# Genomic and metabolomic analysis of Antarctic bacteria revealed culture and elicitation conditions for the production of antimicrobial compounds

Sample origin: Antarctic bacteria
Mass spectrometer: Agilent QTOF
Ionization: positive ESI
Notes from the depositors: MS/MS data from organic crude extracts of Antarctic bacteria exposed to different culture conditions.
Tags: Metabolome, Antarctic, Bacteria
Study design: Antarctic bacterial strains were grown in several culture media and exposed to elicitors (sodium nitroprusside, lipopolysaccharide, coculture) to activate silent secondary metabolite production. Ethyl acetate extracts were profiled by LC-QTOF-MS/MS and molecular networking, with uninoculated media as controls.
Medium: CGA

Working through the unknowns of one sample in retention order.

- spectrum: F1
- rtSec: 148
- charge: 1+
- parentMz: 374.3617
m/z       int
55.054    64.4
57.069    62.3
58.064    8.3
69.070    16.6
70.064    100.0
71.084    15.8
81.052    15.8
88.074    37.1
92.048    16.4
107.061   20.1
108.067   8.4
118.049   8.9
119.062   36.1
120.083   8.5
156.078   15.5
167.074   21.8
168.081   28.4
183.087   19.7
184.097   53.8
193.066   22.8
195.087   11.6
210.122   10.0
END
Best ion formula, uncertain: C22H48NO3+. Another ion of the same compound would help confirm this.
Annotated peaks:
- 88.074 C4H10NO+
- 71.084 C5H11+
- 70.064 C4H8N+
- 69.070 C5H9+
- 58.064 C3H8N+
- 57.069 C4H9+
- 55.054 C4H7+

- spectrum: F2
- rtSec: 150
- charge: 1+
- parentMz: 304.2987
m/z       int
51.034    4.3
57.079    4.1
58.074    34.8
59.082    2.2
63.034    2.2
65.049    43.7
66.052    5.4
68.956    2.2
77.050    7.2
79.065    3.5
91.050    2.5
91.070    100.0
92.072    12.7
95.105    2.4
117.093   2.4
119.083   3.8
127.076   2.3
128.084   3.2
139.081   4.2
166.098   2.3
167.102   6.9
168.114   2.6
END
The ion is C21H38N+. Some main peaks are unassigned, so the spectrum may be mixed.

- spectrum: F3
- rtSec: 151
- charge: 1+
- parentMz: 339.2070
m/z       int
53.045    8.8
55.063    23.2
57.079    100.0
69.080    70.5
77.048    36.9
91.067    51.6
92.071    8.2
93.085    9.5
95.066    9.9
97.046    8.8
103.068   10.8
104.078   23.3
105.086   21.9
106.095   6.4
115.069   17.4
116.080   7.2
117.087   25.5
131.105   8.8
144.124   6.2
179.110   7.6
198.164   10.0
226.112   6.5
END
Best ion formula, uncertain: C21H27N2O2+. A better scan would help confirm this. Some main peaks are unassigned, so the spectrum may be mixed.

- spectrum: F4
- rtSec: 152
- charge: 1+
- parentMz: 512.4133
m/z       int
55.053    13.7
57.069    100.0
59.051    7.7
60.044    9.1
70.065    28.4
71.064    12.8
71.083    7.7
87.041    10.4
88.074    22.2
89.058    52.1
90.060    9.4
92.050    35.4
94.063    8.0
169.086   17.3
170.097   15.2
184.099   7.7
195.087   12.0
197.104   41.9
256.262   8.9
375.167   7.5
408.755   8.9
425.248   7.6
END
Best ion formula, uncertain: C26H58NO8+.
Annotated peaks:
- 256.262 C16H34NO+
- 195.087 C7H15O6+
- 170.097 C12H12N+
- 169.086 C9H13O3+
- 89.058 C4H9O2+
- 57.069 C4H9+
- 55.053 C4H7+

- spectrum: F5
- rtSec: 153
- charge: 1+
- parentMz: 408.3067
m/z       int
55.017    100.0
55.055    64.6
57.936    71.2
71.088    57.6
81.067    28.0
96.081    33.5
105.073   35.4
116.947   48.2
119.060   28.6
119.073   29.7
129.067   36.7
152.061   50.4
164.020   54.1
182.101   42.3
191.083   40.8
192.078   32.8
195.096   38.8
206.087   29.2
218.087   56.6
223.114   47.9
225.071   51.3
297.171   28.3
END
By mass alone: 96.081 C6H10N+, 55.055 C4H7+, 55.017 C3H3O+.

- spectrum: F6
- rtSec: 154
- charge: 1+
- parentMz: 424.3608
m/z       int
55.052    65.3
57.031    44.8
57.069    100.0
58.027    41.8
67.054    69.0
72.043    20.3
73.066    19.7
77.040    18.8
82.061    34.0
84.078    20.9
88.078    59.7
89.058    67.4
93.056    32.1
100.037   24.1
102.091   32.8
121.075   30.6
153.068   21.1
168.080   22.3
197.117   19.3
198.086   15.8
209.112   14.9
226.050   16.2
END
The ion is C22H50NO6+. A better scan would help confirm this.

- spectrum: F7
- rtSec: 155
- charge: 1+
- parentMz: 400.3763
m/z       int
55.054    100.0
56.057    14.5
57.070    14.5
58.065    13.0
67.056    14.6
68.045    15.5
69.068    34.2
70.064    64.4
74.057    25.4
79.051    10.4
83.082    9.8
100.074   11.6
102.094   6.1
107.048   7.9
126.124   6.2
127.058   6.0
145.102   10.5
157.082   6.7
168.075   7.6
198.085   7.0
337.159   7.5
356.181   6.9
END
Best ion formula, uncertain: C24H50NO3+.
Annotated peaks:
- 107.048 C7H7O+
- 100.074 C5H10NO+
- 70.064 C4H8N+
- 69.068 C5H9+
- 67.056 C5H7+
- 58.065 C3H8N+
- 57.070 C4H9+
- 55.054 C4H7+

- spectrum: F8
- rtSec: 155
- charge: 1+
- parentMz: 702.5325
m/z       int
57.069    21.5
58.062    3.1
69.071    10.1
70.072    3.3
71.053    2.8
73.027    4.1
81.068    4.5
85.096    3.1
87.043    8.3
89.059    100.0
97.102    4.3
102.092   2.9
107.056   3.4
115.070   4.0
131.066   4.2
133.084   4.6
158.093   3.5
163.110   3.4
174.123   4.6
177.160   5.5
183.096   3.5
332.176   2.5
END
By mass alone: 89.059 C4H9O2+, 87.043 C4H7O2+, 69.071 C5H9+, 57.069 C4H9+. Often a marker: 89.059 (polyethylene glycol unit); isomers are possible.

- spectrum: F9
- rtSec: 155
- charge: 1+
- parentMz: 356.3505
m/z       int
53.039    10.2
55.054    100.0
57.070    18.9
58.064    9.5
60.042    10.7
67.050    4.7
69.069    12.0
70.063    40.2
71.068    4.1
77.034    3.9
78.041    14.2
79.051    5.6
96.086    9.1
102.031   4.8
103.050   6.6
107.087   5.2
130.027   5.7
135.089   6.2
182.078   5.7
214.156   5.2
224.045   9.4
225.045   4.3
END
Best ion formula, uncertain: C22H46NO2+.
Annotated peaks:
- 69.069 C5H9+
- 57.070 C4H9+
- 55.054 C4H7+
- 53.039 C4H5+

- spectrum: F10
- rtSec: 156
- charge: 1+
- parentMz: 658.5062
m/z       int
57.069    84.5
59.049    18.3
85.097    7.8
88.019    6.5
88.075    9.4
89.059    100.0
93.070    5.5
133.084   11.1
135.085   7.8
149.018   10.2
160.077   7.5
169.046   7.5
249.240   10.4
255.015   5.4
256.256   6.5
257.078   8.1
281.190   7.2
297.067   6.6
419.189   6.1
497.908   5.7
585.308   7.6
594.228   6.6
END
Best ion formula, uncertain: C33H72NO11+.
Annotated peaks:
- 281.190 C20H25O+
- 160.077 C10H10NO+
- 133.084 C6H13O3+
- 93.070 C7H9+
- 89.059 C4H9O2+
- 59.049 C3H7O+
- 57.069 C4H9+
Chance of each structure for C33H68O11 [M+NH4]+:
- C13-Alcohol-10-ethoxylate, CCCCCCCCCCCCCOCCOCCOCCOCCOCCOCCOCCOCCOCCOCCO (0.21)
- none of these (0.79)

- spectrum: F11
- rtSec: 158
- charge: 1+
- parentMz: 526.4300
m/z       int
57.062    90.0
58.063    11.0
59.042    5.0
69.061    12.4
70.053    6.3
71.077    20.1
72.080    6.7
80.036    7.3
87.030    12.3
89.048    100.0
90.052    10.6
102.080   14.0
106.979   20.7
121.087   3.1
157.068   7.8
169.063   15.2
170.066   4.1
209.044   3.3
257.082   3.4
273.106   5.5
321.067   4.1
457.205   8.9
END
Best ion formula, uncertain: C27H60NO8+. A better scan would help confirm this. Some main peaks are unassigned, so the spectrum may be mixed.

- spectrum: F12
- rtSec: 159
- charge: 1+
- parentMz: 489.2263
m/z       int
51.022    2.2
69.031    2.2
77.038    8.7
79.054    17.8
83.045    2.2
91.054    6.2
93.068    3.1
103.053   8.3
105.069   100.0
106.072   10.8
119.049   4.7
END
By mass alone: 91.054 C7H7+, 79.054 C6H7+, 77.038 C6H5+.

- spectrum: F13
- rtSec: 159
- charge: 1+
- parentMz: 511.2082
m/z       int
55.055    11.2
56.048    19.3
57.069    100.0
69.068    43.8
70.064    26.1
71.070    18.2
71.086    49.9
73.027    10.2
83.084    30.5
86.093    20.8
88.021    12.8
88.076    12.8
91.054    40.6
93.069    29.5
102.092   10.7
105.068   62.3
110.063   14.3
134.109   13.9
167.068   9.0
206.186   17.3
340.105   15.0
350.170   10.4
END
By mass alone: 102.092 C5H12NO+, 91.054 C7H7+, 88.076 C4H10NO+, 83.084 C6H11+, 73.027 C3H5O2+, 71.086 C5H11+, 70.064 C4H8N+, 69.068 C5H9+, 57.069 C4H9+, 56.048 C3H6N+, 55.055 C4H7+. Often a marker: 91.054 (benzyl or tropylium), 70.064 (proline immonium); isomers are possible.

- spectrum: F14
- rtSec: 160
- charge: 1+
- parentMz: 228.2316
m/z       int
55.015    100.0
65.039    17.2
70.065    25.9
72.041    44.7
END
The ion is C14H30NO+. A better scan would help confirm this. Some main peaks are unassigned, so the spectrum may be mixed.

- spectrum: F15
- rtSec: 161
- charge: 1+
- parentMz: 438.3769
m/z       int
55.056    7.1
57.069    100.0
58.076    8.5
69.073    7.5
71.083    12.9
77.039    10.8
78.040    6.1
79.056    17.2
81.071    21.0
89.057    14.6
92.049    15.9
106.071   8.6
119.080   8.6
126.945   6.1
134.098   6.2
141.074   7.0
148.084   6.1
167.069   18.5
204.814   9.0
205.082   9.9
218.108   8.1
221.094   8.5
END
Likely formula C23H48O6 ([M+NH4]+, ion C23H52NO6+). A better scan would help confirm this.
Annotated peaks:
- 81.071 C6H9+
- 77.039 C6H5+
- 57.069 C4H9+
- 55.056 C4H7+
Chance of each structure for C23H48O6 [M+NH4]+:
- 2-[2-[2-[2-(2-tridecoxyethoxy)ethoxy]ethoxy]ethoxy]ethanol, CCCCCCCCCCCCCOCCOCCOCCOCCOCCO (0.21)
- none of these (0.79)

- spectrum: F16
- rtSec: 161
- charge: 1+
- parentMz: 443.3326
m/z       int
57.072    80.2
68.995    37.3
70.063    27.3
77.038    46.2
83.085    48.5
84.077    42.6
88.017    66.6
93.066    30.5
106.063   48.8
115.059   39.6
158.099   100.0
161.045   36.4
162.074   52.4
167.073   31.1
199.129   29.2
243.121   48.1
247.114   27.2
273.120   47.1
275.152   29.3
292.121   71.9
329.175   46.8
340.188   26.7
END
The ion is C23H48NaO6+. Another ion of the same compound would help confirm this. Some main peaks are unassigned, so the spectrum may be mixed.

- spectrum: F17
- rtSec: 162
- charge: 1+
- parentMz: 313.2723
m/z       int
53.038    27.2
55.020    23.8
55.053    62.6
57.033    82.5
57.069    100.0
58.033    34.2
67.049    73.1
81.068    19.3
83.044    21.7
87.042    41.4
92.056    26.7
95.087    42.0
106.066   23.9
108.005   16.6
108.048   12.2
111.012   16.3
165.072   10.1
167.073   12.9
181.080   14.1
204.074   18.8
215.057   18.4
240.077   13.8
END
Likely formula C19H36O3 ([M+H]+, ion C19H37O3+). Some main peaks are unassigned, so the spectrum may be mixed.

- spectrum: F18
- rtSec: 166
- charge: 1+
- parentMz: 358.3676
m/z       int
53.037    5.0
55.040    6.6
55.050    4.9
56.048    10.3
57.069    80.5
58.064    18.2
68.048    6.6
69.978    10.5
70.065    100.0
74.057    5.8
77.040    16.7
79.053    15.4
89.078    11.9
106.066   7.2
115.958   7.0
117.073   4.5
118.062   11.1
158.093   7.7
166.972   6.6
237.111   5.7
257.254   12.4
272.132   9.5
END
Best ion formula, uncertain: C22H48NO2+. Class: Fatty Acyls.
Annotated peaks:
- 79.053 C6H7+
- 57.069 C4H9+
- 53.037 C4H5+

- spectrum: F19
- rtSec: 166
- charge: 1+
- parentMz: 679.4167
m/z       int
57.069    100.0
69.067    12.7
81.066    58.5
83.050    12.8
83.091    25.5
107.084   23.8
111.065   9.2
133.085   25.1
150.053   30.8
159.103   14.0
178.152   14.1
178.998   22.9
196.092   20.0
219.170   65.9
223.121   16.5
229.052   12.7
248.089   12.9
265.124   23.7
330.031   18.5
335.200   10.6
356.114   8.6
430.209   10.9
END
[M+Na]+ of C39H60O8; best candidate, uncertain: CC(C)(C)c1cc(CCC(=O)OCC(CO)(CO)COC(=O)CCc2cc(C(C)(C)C)c(O)c(C(C)(C)C)c2)cc(C(C)(C)C)c1O. Class: Benzene and substituted derivatives. Another ion of the same compound would help confirm this.
Annotated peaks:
- 265.124 C18H17O2+
- 219.170 C13H24NaO+
- 83.050 C5H7O+
- 57.069 C4H9+

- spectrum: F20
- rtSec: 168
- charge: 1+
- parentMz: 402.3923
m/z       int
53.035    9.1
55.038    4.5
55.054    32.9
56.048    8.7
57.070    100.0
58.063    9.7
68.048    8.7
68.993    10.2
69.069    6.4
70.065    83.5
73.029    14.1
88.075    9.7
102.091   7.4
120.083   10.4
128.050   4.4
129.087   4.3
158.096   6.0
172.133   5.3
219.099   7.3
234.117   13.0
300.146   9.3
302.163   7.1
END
Tentative formulas, best first: C24H52NO3+ 0.49. By mass alone: 158.096 C11H12N+, 88.075 C4H10NO+, 73.029 C3H5O2+, 70.065 C4H8N+, 69.069 C5H9+, 57.070 C4H9+, 56.048 C3H6N+, 55.054 C4H7+. Often a marker: 70.065 (proline immonium); isomers are possible.

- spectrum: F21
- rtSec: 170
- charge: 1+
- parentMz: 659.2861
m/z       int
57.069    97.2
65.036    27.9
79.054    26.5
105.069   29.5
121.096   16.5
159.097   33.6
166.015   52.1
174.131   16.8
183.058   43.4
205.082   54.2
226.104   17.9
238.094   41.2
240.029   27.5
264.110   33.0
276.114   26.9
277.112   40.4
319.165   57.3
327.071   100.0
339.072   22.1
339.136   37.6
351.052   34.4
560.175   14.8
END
By mass alone: 79.054 C6H7+, 57.069 C4H9+.

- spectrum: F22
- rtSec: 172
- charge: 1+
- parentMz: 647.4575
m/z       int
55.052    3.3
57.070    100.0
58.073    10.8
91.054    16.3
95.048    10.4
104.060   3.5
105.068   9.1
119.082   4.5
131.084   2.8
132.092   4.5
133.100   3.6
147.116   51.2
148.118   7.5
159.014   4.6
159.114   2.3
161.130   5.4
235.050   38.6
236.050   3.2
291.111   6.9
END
[M+H]+ of C42H63O3P; best candidate, uncertain: Irgafos 168, CC(C)(C)c1ccc(OP(Oc2ccc(C(C)(C)C)cc2C(C)(C)C)Oc2ccc(C(C)(C)C)cc2C(C)(C)C)c(C(C)(C)C)c1. Class: Benzene and substituted derivatives.
Annotated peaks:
- 291.111 C16H20O3P+
- 235.050 C12H12O3P+
- 147.116 C11H15+
- 105.068 C8H9+
- 91.054 C7H7+
- 57.070 C4H9+
Chance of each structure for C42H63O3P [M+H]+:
- Irgafos 168, CC(C)(C)c1ccc(OP(Oc2ccc(C(C)(C)C)cc2C(C)(C)C)Oc2ccc(C(C)(C)C)cc2C(C)(C)C)c(C(C)(C)C)c1 (0.54)
- none of these (0.46)
